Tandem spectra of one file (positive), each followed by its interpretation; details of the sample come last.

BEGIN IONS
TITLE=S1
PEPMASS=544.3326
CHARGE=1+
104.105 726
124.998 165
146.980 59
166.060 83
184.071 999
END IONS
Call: Probably LPC 20:4, C28H50NO7P, as [M+H]+. Eluted at 8.4 min. CE 41.
Peak assignments: 104.105 = C5H14NO+ | 184.071 = C5H15NO4P+

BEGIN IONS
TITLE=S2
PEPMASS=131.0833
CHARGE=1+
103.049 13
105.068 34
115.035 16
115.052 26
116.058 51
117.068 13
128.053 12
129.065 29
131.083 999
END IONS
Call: Low-mass fragments fit 117.068 C9H9+. Eluted at 8.1 min. CE 8.

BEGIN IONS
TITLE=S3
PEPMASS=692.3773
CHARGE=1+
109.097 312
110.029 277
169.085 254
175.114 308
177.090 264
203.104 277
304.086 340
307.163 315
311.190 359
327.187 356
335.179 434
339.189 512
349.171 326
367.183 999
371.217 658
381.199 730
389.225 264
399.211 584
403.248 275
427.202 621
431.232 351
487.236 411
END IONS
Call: Low-mass fragments fit 169.085 C9H13O3+. Eluted at 8.3 min. CE 53.

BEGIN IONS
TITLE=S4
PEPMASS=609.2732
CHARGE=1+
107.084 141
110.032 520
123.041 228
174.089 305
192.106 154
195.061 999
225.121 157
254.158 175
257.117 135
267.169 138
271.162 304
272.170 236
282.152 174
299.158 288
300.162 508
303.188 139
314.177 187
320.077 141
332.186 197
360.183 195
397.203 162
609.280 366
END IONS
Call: Composition C33H41N2O9+; not identified further. This scan alone may not settle the call. Eluted at 8.1 min. CE 46.
Peak assignments: 107.084 = C8H11+ | 225.121 = C11H17N2O3+ | 254.158 = C10H24NO6+ | 257.117 = C19H15N+• | 267.169 = C14H23N2O3+ | 271.162 = C13H23N2O4+ | 282.152 = C11H24NO7+ | 299.158 = C14H23N2O5+ | 300.162 = C11H26NO8+ | 303.188 = C14H27N2O5+ | 314.177 = C12H28NO8+ | 320.077 = C18H12N2O4+• | 332.186 = C22H24N2O+• | 609.280 = C33H41N2O9+ (precursor)

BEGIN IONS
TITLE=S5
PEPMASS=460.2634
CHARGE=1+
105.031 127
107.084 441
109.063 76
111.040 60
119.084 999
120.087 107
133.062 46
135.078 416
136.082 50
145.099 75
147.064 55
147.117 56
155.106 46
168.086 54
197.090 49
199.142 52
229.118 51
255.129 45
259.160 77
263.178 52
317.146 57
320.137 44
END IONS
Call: Ion formula probably C26H38NO6+. This scan alone may not settle the call. Eluted at 7.9 min. CE 34.
Peak assignments: 107.084 = C8H11+ | 109.063 = C7H9O+ | 119.084 = C9H11+ | 135.078 = C9H11O+ | 145.099 = C11H13+ | 147.064 = C6H11O4+ | 155.106 = C9H15O2+ | 168.086 = C5H14NO5+ | 263.178 = C20H23+ loss of C6H15NO6

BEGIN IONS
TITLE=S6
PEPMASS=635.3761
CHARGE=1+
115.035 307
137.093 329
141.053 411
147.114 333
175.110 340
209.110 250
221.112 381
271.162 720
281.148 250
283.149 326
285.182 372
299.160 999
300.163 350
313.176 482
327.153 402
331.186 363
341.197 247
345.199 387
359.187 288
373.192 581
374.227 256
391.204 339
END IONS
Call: Unassigned. Eluted at 8.1 min. CE 48.

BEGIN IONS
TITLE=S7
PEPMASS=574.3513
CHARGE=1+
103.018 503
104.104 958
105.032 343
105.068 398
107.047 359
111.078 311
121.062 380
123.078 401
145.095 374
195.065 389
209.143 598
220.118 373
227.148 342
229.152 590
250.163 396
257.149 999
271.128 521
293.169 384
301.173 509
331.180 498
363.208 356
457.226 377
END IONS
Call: Low-mass fragments fit 105.068 C8H9+. Eluted at 8.3 min. CE 43.

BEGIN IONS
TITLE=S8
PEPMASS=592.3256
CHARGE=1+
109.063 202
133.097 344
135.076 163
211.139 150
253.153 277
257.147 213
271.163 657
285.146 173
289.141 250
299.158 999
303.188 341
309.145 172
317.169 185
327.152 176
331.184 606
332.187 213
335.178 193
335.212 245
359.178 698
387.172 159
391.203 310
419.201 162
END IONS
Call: No confident match or formula. Eluted at 8.1 min. CE 45.

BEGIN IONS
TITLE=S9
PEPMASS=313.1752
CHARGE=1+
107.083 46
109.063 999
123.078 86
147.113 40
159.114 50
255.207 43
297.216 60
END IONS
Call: Ion formula probably C18H26NaO3+. Eluted at 7.9 min. CE 23.
Peak assignments: 109.063 = C7H9O+

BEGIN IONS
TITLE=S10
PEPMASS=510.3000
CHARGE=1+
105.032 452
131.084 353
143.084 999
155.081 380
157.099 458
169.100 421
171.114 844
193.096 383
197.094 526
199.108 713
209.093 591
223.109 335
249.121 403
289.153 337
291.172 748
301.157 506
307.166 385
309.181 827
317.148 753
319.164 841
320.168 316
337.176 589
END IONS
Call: Low-mass fragments fit 169.100 C13H13+, 157.099 C12H13+, 143.084 C11H11+, 131.084 C10H11+. Eluted at 8.0 min. CE 38.

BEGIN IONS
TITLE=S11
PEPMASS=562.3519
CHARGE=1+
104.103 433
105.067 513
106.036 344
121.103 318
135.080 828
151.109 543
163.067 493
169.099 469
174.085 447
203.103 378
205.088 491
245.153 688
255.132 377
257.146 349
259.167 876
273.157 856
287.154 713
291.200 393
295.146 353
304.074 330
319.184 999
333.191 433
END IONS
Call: Low-mass fragments fit 174.085 C6H12N3O3+, 169.099 C13H13+, 135.080 C9H11O+. Eluted at 8.2 min. CE 43.

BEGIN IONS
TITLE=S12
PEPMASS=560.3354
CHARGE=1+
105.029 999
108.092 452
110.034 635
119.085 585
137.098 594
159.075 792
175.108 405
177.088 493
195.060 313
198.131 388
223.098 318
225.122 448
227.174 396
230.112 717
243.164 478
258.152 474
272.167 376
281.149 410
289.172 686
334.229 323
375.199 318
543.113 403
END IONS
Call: Low-mass fragments fit 119.085 C9H11+, 110.034 C4H4N3O+. Eluted at 8.1 min. CE 42.

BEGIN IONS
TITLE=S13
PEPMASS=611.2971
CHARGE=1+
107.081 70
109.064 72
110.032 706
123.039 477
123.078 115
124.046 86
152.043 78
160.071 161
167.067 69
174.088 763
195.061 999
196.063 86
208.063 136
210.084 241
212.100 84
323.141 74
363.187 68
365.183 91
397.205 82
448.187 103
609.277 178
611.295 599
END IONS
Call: Low-mass fragments fit 152.043 C6H6N3O2+, 109.064 C7H9O+. Eluted at 8.1 min. CE 46.

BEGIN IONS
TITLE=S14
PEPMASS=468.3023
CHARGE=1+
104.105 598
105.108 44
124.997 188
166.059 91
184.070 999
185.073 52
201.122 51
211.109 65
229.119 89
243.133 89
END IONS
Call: Composition C22H47NO7P+; not identified further. This scan alone may not settle the call. Eluted at 8.0 min. CE 35.

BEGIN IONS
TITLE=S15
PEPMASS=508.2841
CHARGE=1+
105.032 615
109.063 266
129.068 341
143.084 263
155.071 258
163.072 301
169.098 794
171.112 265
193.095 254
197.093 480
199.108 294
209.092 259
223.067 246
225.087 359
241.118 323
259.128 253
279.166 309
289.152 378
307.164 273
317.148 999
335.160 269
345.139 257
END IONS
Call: Low-mass fragments fit 143.084 C11H11+, 129.068 C10H9+. Eluted at 8.1 min. CE 38.2.

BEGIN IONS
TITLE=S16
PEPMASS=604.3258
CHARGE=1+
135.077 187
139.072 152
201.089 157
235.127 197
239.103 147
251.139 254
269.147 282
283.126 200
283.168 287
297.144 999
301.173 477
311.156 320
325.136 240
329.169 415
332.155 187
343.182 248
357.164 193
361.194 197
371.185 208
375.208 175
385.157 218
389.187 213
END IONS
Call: No annotation. Eluted at 8.0 min. CE 46.

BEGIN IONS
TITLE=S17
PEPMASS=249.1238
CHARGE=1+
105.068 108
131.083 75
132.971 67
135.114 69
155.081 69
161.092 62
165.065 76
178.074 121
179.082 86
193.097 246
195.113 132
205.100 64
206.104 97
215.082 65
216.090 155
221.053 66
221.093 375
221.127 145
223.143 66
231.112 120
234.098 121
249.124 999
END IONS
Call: Ranked ion formulas (unconfirmed): C11H22O4P+ (76% of fragment height); C16H18NaO+ (88% of fragment height). If right, neutral C11H21O4P, [M+H]+. If C11H22O4P+: peaks explained: 231.112 C11H20O3P+, 221.127 C10H22O3P+, 221.093 C9H18O4P+, 215.082 C10H16O3P+, 195.113 C8H20O3P+, 193.097 C8H18O3P+, 179.082 C7H16O3P+, 165.065 C6H14O3P+, 155.081 C5H16O3P+, 105.068 C8H9+. Mass differences fit H2O to 231.112, C2H4 to 221.093. Eluted at 7.9 min. CE 17.

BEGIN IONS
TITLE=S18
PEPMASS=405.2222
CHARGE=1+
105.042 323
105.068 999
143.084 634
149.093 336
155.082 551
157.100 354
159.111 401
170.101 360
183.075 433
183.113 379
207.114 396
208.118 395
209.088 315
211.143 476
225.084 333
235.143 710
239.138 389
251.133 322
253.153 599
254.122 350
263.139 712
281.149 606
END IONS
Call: Low-mass fragments fit 157.100 C12H13+, 143.084 C11H11+, 105.068 C8H9+. Eluted at 8.3 min. CE 30.

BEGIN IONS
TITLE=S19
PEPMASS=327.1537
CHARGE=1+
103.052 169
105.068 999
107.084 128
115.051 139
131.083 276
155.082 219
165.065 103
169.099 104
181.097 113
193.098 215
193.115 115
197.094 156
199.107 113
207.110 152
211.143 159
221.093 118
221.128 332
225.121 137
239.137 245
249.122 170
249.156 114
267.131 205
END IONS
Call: Mass differences fit C6H10O4 to 181.097. Low-mass fragments fit 107.084 C8H11+. Eluted at 8.0 min. CE 24.

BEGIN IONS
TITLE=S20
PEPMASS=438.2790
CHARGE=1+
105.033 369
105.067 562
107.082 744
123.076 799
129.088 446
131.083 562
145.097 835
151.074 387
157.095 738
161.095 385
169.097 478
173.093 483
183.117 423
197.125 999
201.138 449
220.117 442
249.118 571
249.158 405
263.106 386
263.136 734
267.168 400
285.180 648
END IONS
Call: No confident match or formula. Eluted at 8.1 min. CE 32.6.

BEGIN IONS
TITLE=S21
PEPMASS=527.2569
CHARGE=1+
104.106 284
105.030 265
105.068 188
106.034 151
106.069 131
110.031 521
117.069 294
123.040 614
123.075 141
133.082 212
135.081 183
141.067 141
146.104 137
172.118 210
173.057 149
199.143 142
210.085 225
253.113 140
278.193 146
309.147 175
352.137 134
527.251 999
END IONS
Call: Low-mass fragments fit 172.118 C6H14N5O+, 117.069 C9H9+, 104.106 C5H14NO+. Possible markers: 104.106 (choline). Eluted at 8.3 min. CE 40.

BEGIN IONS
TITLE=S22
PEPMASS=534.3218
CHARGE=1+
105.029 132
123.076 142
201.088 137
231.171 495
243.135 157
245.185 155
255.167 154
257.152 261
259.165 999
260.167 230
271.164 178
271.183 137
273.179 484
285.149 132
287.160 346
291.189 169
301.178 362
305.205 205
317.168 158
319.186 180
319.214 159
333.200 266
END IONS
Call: No annotation. Eluted at 8.1 min. CE 40.

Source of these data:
Organism: Homo sapiens
Instrument: Agilent 6550 QTOF
Method: RPLC positive mode
Clinical group: unexplained infertility
Material: follicular fluid
Sample metadata: fertility status: UI; sample source: Follicular fluid
Project: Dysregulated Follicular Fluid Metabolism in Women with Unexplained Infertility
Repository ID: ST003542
